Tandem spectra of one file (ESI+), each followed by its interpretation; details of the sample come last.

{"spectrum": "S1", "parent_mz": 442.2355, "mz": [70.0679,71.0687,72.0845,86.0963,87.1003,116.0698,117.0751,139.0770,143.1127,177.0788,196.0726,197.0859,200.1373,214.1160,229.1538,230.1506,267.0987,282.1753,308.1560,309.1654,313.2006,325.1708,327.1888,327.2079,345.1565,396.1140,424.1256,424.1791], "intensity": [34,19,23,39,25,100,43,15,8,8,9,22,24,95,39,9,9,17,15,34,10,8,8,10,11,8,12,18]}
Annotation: Tentative composition C20H33N4O7+. The selected precursor is its M+1 isotope peak. Retention time: 10.4 min.

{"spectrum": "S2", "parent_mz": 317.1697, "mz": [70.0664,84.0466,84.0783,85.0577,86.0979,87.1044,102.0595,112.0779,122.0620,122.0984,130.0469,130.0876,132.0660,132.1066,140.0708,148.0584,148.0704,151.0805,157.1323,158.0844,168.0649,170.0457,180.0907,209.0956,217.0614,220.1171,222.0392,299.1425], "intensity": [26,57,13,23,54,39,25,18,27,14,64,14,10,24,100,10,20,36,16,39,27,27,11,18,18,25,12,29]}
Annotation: Tentative composition C14H25N2O6+. Retention time: 10.4 min.

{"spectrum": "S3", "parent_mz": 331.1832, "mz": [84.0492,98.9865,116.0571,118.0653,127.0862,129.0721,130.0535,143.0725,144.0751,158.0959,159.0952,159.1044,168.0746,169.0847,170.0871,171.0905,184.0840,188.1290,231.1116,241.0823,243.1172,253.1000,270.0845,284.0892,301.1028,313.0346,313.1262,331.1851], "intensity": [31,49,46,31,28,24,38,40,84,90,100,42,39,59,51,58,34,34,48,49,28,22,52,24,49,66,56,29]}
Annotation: Composition C18H24N3O3+; not identified further. The selected precursor is its M+1 isotope peak. Retention time: 10.4 min.

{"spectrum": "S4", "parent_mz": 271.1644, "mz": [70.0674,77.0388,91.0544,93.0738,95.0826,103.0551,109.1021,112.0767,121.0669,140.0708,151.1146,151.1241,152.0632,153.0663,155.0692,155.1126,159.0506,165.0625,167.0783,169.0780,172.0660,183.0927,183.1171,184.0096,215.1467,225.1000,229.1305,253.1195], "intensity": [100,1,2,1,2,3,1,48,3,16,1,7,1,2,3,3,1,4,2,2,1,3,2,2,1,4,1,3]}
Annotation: Composition C13H23N2O4+; not identified further. A better scan would help confirm this. Much of the strong signal is not assigned to this ion. Retention time: 10.5 min.

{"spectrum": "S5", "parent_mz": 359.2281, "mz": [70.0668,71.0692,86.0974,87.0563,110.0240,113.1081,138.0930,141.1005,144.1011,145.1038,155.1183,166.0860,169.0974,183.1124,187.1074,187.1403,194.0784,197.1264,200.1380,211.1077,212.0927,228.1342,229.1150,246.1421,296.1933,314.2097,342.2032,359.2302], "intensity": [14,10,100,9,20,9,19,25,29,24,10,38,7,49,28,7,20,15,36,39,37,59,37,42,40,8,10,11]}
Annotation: [M+H]+ of C16H30N4O5; a weak lead is Leu-Asn-Ile, CCC(C)C(NC(=O)C(CC(N)=O)NC(=O)C(N)CC(C)C)C(=O)O or something close to it. Estimated probability 0.51. Retention time: 10.5 min.
Peaks:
  m/z 359.2302 precursor
  m/z 342.2032 C16H28N3O5+
  m/z 314.2097 C15H28N3O4+
  m/z 228.1342 C10H18N3O3+
  m/z 212.0927 C10H14NO4+
  m/z 211.1077 C10H15N2O3+
  m/z 194.0784 C5H12N3O5+
  m/z 187.1074 C8H15N2O3+
  m/z 183.1124 C9H15N2O2+
  m/z 169.0974 C8H13N2O2+
  m/z 166.0860 C9H12NO2+
  m/z 155.1183 C8H15N2O+
  m/z 144.1011 C7H14NO2+
  m/z 113.1081 C6H13N2+
  m/z 110.0240 C5H4NO2+
  m/z 87.0563 C3H7N2O+
  m/z 86.0974 C5H12N+
Chance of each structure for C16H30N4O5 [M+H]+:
  Leu-Asn-Ile, CCC(C)C(NC(=O)C(CC(N)=O)NC(=O)C(N)CC(C)C)C(=O)O, p=17%
  Ile-Asn-Ile, CCC(C)C(N)C(=O)NC(CC(N)=O)C(=O)NC(C(=O)O)C(C)CC, p=12%
  Ile-Asn-Leu, CCC(C)C(N)C(=O)NC(CC(N)=O)C(=O)NC(CC(C)C)C(=O)O, p=7%
  Leu-Asn-Leu, CC(C)CC(N)C(=O)NC(CC(N)=O)C(=O)NC(CC(C)C)C(=O)O, p=6%
  none of these, p=58%

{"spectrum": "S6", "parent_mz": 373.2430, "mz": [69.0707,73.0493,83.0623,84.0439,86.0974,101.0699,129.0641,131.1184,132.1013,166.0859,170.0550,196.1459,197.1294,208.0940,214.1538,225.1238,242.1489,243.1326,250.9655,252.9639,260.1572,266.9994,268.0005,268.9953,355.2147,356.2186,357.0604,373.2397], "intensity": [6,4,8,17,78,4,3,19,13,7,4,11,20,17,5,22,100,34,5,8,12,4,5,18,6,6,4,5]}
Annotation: [M+H]+ of C17H32N4O5; a weak lead is Gln-Leu-Ile, CCC(C)C(NC(=O)C(CC(C)C)NC(=O)C(N)CCC(N)=O)C(=O)O or something close to it. Estimated probability 0.51. Retention time: 10.5 min.
Peaks:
  m/z 356.2186 C17H30N3O5+
  m/z 243.1326 C11H19N2O4+
  m/z 242.1489 C11H20N3O3+
  m/z 225.1238 C11H17N2O3+
  m/z 214.1538 C10H20N3O2+
  m/z 208.0940 C6H14N3O5+
  m/z 197.1294 C10H17N2O2+
  m/z 166.0859 C9H12NO2+
  m/z 132.1013 C6H14NO2+
  m/z 131.1184 C6H15N2O+
  m/z 101.0699 C4H9N2O+
  m/z 86.0974 C5H12N+
  m/z 84.0439 C4H6NO+
  m/z 69.0707 C5H9+

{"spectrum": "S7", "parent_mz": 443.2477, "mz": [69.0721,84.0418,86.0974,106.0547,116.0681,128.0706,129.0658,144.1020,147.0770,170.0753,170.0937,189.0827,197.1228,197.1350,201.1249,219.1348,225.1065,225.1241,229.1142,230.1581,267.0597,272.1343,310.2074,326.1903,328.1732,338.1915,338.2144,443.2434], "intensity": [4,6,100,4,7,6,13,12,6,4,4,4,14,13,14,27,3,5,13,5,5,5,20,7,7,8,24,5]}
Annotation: Low-mass fragments fit 129.0658 C5H9N2O2+, 86.0974 C5H12N+. No confident formula. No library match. Retention time: 10.5 min.

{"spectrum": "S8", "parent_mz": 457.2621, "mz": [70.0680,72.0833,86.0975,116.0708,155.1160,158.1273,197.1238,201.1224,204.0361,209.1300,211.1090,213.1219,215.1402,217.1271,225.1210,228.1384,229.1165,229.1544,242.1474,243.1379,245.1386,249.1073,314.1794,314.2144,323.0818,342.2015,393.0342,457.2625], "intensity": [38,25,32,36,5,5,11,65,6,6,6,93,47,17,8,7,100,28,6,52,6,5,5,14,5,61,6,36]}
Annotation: Low-mass fragments fit 116.0708 C5H10NO2+, 86.0975 C5H12N+. No confident formula. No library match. Retention time: 10.5 min.

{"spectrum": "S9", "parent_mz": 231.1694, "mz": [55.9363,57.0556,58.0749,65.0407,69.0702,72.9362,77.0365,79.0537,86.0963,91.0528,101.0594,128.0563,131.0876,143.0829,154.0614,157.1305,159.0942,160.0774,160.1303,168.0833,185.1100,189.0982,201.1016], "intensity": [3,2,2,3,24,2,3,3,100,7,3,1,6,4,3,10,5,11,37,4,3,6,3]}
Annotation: Ion C11H23N2O3+, likely [M+H]+ of C11H22N2O3; structure open. Class: Carboxylic acids and derivatives. Estimated probability 0.86. Retention time: 10.5 min.
Peaks:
  m/z 86.0963 C5H12N+
  m/z 69.0702 C5H9+

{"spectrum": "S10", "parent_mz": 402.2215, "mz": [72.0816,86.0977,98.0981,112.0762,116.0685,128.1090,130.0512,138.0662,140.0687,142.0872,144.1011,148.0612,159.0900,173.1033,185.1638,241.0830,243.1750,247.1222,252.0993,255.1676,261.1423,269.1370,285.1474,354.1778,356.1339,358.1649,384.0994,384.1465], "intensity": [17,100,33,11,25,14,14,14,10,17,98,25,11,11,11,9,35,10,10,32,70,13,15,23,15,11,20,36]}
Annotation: Low-mass fragments fit 142.0872 C7H12NO2+, 112.0762 C6H10NO+, 72.0816 C4H10N+. No confident formula. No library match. Retention time: 10.5 min.

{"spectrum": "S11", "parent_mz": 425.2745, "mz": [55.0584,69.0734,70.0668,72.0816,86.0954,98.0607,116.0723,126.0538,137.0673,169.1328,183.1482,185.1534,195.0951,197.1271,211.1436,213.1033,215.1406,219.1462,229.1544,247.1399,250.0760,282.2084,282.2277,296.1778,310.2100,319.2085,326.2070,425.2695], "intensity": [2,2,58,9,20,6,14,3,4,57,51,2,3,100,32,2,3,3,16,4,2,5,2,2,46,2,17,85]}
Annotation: Low-mass fragments fit 98.0607 C5H8NO+, 86.0954 C5H12N+, 72.0816 C4H10N+. No confident formula. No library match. Retention time: 10.5 min.

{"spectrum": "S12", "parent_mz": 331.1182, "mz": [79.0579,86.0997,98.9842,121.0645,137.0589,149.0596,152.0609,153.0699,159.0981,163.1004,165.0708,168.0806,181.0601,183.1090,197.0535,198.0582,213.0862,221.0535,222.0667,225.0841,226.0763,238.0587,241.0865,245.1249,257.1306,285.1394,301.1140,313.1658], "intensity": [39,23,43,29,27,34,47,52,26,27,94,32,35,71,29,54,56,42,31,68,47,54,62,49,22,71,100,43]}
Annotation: No confident formula. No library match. Retention time: 10.5 min.

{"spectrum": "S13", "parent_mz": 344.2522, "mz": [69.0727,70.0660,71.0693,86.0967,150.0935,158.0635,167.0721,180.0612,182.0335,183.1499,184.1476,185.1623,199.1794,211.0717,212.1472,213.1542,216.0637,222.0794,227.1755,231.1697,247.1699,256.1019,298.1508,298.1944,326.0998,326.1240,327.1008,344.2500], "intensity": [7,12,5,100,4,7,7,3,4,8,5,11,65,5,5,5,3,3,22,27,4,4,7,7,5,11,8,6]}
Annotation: Ion C17H34N3O4+, likely [M+H]+ of C17H33N3O4; structure open. Estimated probability 0.78. Retention time: 10.5 min.
Peaks:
  m/z 231.1697 C11H23N2O3+
  m/z 227.1755 C12H23N2O2+
  m/z 199.1794 C11H23N2O+
  m/z 183.1499 C10H19N2O+
  m/z 86.0967 C5H12N+
  m/z 70.0660 C4H8N+
Chance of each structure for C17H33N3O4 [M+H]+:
  Leu-Leu-Val, CC(C)CC(N)C(=O)NC(CC(C)C)C(=O)NC(C(=O)O)C(C)C, p=18%
  Ile-Ile-Val, CCC(C)C(N)C(=O)NC(C(=O)NC(C(=O)O)C(C)C)C(C)CC, p=6%
  Ile-Leu-Val, CCC(C)C(N)C(=O)NC(CC(C)C)C(=O)NC(C(=O)O)C(C)C, p=6%
  Leu-Ile-Val, CCC(C)C(NC(=O)C(N)CC(C)C)C(=O)NC(C(=O)O)C(C)C, p=5%
  none of these, p=65%

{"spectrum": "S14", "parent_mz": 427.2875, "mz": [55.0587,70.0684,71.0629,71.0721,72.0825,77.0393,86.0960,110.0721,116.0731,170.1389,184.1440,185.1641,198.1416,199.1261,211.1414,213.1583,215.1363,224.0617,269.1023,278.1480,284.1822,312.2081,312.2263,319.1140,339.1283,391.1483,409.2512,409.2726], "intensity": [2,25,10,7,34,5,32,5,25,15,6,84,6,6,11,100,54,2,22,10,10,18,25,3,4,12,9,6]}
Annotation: Low-mass fragments fit 86.0960 C5H12N+, 77.0393 C6H5+. No confident formula. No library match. Retention time: 10.5 min.

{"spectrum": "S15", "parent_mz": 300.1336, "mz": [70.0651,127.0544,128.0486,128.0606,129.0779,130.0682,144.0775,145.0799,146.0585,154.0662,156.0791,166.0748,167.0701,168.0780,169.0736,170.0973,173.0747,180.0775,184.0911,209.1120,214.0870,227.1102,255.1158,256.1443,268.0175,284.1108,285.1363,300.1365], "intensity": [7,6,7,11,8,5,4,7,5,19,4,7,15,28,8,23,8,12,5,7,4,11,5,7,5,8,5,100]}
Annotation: Tentative composition C16H18N3O3+. Estimated probability 0.57. Retention time: 10.5 min.
Peaks:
  m/z 300.1365 precursor
  m/z 256.1443 C15H18N3O+
  m/z 214.0870 C13H12NO2+
  m/z 180.0775 C8H10N3O2+
  m/z 170.0973 C12H12N+
  m/z 169.0736 C8H11NO3+•
  m/z 167.0701 C9H11O3+
  m/z 166.0748 C8H10N2O2+•
  m/z 154.0662 C11H8N+
  m/z 144.0775 C5H10N3O2+
  m/z 128.0486 C9H6N+
  m/z 127.0544 C10H7+
  m/z 70.0651 C4H8N+

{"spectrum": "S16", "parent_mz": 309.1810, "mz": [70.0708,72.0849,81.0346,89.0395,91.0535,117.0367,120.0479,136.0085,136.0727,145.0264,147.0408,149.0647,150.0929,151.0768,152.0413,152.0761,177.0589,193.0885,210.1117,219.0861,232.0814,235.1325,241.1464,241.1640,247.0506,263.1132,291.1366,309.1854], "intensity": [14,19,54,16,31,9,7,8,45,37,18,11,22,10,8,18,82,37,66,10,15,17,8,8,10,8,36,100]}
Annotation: Low-mass fragments fit 89.0395 C7H5+, 81.0346 C5H5O+. No confident formula. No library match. Retention time: 10.5 min.

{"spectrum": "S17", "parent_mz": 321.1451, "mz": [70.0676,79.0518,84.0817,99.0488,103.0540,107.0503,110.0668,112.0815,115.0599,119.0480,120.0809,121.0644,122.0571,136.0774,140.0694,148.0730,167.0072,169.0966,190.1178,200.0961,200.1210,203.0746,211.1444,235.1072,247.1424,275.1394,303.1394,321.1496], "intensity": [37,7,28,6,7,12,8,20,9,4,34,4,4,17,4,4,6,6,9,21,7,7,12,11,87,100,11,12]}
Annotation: Mass differences fit CH2O2 to 275.1394. Low-mass fragments fit 120.0809 C8H10N+, 107.0503 C7H7O+, 103.0540 C8H7+, 84.0817 C5H10N+. No confident formula. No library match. Retention time: 10.5 min.

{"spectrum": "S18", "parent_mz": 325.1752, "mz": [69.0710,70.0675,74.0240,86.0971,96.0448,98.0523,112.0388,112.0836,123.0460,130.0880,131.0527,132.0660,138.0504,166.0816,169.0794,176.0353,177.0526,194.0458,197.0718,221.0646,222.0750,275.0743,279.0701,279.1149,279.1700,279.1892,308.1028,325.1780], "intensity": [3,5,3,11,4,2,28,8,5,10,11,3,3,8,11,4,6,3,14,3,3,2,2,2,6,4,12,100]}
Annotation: Mass differences fit CH2O2 to 279.1700. Low-mass fragments fit 132.0660 C5H10NO3+, 112.0388 C5H6NO2+, 86.0971 C5H12N+, 74.0240 C2H4NO2+, 69.0710 C5H9+. No confident formula. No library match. Retention time: 10.5 min.

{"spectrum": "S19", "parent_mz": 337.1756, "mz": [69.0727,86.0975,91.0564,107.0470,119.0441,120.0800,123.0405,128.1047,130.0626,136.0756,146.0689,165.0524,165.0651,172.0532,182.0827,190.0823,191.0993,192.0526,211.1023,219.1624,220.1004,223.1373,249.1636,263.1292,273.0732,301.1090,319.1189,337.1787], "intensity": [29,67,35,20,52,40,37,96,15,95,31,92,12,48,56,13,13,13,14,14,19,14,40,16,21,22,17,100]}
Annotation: Ion C17H25N2O5+, likely [M+H]+ of C17H24N2O5; structure open. Class: Carboxylic acids and derivatives. Estimated probability 0.89. Retention time: 10.5 min.
Peaks:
  m/z 337.1787 precursor
  m/z 263.1292 C15H19O4+
  m/z 223.1373 C16H17N+•
  m/z 220.1004 C15H12N2+•
  m/z 219.1624 C14H21NO+•
  m/z 192.0526 C9H8N2O3+•
  m/z 182.0827 C12H10N2+•
  m/z 172.0532 C11H8O2+•
  m/z 165.0651 C8H9N2O2+
  m/z 136.0756 C8H10NO+
  m/z 123.0405 C2H7N2O4+
  m/z 120.0800 C8H10N+
  m/z 119.0441 C3H7N2O3+
  m/z 86.0975 C5H12N+

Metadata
Source given for the study: vinegar
Mass spectrometer: Agilent 5977B,  TripleTOF5600
This injection: material: commercial vinegar
Data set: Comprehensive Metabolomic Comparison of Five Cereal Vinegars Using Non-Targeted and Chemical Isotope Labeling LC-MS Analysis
